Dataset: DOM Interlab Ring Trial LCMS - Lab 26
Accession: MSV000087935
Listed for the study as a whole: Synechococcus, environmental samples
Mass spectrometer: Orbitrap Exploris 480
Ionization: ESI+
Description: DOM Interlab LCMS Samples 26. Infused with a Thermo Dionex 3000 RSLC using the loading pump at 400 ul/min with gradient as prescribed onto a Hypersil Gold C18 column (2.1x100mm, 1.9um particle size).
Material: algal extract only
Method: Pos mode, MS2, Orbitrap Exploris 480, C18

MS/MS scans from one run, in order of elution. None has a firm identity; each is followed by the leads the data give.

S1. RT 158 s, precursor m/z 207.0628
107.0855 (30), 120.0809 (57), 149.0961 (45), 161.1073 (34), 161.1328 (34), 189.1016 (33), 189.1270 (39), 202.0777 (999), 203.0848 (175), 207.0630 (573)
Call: Composition C9H12NaO4+; not identified further. This ion alone may not settle the call.

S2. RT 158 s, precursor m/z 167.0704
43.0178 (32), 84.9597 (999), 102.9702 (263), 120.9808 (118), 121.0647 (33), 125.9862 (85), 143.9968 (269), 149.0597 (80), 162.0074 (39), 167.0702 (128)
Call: Likely formula C9H10O3 ([M+H]+, ion C9H11O3+). Much of the strong signal is not assigned to this ion.

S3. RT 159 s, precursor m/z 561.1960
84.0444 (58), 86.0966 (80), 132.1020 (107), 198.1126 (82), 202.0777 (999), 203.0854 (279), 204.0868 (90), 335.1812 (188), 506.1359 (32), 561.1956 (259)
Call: Formula candidates: C27H30N4NaO8+, score 0.11. Low-mass fragments fit 132.1020 C6H14NO2+, 86.0966 C5H12N+, 84.0444 C4H6NO+.

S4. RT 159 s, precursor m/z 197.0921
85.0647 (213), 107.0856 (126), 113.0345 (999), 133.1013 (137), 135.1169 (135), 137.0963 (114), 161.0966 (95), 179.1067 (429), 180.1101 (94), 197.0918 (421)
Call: Tentative composition C9H13N2O3+. (p = 0.67).
Peak formulas, by exact mass: 85.0647 = C5H9O+; 107.0856 = C8H11+; 113.0345 = C4H5N2O2+; 197.0918 = precursor

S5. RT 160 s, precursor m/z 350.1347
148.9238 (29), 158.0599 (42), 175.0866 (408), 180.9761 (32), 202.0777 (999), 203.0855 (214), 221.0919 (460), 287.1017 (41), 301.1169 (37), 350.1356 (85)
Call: Tentative composition C16H20N3O6+. This ion alone may not settle the call. Much of the strong signal is not assigned to this ion.

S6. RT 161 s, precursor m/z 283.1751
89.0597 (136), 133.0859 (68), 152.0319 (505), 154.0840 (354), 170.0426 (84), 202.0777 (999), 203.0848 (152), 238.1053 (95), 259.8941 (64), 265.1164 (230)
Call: Composition C12H27O7+; not identified further. This scan alone may not settle the call.

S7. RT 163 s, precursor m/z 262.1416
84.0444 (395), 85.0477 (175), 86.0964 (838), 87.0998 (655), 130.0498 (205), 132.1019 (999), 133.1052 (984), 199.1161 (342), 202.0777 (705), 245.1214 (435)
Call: Low-mass fragments fit 132.1019 C6H14NO2+, 130.0498 C5H8NO3+, 86.0964 C5H12N+, 84.0444 C4H6NO+. Often a marker: 86.0964 (leucine or isoleucine immonium), 84.0444 (glutamate or glutamine fragment); isomers are possible.

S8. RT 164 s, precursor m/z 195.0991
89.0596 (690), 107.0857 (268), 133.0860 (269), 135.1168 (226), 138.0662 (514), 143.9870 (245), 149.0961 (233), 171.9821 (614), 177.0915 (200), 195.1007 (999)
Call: Tentative composition C9H16NaO3+. The call may need more than this one scan. (p = 0.73).
Peak formulas, by exact mass: 89.0596 = C4H9O2+; 107.0857 = C8H11+; 133.0860 = C6H13O3+; 195.1007 = precursor

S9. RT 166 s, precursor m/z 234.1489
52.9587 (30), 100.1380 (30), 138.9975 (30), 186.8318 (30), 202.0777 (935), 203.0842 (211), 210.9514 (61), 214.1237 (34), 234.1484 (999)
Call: Tentative composition C14H20NO2+. This scan alone may not settle the call. Much of the strong signal is not assigned to this ion.

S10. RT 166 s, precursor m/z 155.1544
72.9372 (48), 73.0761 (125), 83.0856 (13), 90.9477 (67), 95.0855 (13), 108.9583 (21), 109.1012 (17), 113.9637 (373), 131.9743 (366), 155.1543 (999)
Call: Tentative composition C9H19N2+. This scan alone may not settle the call.

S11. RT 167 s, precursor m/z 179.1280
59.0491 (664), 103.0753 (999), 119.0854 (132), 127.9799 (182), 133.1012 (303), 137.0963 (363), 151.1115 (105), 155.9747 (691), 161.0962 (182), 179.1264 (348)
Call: Likely formula C8H18O4 ([M+H]+, ion C8H19O4+).

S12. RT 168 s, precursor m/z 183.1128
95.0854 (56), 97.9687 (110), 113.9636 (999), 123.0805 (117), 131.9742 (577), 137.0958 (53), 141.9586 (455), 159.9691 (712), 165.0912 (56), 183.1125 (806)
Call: Tentative composition C9H15N2O2+. The call may need more than this one scan. Much of the strong signal is not assigned to this ion.

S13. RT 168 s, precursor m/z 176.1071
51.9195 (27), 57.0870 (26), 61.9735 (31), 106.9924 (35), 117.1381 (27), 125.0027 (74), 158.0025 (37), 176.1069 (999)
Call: Tentative composition C11H14NO+. Possibly formed in the source.

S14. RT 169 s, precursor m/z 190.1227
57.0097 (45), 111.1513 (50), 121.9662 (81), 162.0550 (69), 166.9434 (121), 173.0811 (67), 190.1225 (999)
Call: Tentative composition C12H16NO+. This ion alone may not settle the call.

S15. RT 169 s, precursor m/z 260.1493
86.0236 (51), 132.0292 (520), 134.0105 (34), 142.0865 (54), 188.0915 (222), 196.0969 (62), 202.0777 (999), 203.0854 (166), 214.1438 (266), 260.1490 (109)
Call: Mass differences fit CH2O2 to 214.1438. Low-mass fragments fit 142.0865 C7H12NO2+, 86.0236 C3H4NO2+.

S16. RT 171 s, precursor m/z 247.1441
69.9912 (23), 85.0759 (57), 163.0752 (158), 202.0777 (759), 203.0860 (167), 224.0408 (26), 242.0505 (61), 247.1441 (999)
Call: Tentative composition C14H19N2O2+. This ion alone may not settle the call.

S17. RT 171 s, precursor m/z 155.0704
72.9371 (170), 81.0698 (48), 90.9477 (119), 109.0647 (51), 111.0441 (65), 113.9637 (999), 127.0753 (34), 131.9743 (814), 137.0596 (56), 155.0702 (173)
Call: Composition C8H11O3+; not identified further. Much of the strong signal is not assigned to this ion.

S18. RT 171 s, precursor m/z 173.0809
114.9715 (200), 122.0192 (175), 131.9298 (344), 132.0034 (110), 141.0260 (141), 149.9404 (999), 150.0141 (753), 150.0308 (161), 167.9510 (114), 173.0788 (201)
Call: Composition C8H13O4+; not identified further. This scan alone may not settle the call. Much of the strong signal is not assigned to this ion.

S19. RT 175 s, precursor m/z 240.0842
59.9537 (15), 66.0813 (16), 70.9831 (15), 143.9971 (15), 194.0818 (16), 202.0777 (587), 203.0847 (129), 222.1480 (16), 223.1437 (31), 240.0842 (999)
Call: Composition C9H15NNaO5+; not identified further. This ion alone may not settle the call.

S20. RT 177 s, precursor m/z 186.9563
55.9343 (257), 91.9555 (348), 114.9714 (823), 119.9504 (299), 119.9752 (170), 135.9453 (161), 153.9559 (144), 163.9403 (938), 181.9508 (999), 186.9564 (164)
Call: Reads as inorganic or metal-containing ion. (p = 0.80)

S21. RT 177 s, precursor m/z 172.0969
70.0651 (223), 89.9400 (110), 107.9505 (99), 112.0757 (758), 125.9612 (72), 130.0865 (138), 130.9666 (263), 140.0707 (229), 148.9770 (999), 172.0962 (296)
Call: Composition C8H14NO3+; not identified further. This ion alone may not settle the call.

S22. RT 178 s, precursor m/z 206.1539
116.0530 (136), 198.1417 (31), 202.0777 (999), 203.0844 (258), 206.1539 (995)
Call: Tentative composition C13H20NO+.

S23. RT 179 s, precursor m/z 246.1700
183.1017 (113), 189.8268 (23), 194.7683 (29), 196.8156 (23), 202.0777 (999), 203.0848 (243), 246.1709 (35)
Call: Tentative composition C12H24NO4+. This ion alone may not settle the call. Much of the strong signal is not assigned to this ion.

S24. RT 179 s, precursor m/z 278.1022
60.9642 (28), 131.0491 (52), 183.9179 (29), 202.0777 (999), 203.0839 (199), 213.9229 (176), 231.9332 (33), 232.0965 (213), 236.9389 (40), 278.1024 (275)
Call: Tentative composition C14H16NO5+. This ion alone may not settle the call. Much of the strong signal is not assigned to this ion.

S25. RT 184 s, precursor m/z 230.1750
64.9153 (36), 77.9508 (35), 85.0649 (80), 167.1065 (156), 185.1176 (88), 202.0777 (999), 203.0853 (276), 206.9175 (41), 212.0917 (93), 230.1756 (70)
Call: Tentative composition C12H24NO3+. The call may need more than this one scan. Much of the strong signal is not assigned to this ion.

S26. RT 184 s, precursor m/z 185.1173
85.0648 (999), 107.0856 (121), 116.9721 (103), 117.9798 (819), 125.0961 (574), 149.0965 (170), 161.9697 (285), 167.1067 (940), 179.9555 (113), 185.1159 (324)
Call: Likely formula C10H16O3 ([M+H]+, ion C10H17O3+). (p = 0.83).
Peak formulas, by exact mass: 85.0648 = C5H9O+; 107.0856 = C8H11+; 125.0961 = C8H13O+; 149.0965 = C10H13O+; 167.1067 = C10H15O2+; 185.1159 = precursor

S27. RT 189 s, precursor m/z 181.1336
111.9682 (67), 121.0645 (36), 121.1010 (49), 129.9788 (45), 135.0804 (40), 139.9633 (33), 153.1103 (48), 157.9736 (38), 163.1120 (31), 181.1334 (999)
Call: Tentative composition C10H17N2O+. The call may need more than this one scan.

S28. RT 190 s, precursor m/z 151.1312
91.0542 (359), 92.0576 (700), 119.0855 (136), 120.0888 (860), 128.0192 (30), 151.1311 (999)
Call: Composition C10H16N+; not identified further. The selected precursor is its M+1 isotope peak.

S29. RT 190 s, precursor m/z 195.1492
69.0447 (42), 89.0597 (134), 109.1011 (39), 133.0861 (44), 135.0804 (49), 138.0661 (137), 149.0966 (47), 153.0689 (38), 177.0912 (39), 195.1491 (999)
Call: Tentative composition C11H19N2O+.

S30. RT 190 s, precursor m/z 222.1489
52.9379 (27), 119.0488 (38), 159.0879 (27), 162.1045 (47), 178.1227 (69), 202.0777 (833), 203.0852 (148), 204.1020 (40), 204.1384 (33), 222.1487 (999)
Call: Composition C13H20NO2+; not identified further. This scan alone may not settle the call.

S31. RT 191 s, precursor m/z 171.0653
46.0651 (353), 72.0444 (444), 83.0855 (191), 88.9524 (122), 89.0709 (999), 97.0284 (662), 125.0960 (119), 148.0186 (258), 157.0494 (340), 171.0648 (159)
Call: Tentative composition C8H11O4+.

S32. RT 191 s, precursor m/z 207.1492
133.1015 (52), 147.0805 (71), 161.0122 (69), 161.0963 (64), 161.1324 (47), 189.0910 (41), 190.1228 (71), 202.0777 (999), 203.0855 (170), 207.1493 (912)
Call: Tentative composition C12H19N2O+. This ion alone may not settle the call.

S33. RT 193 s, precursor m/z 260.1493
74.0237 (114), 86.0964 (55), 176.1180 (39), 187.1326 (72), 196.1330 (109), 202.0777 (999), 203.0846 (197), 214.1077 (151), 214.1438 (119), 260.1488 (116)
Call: Tentative composition C12H22NO5+. This ion alone may not settle the call. Much of the strong signal is not assigned to this ion.

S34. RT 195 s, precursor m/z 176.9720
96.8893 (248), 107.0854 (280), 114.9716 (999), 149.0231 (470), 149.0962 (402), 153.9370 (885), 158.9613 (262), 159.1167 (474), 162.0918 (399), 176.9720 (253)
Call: Mass differences fit H2O to 158.9613.
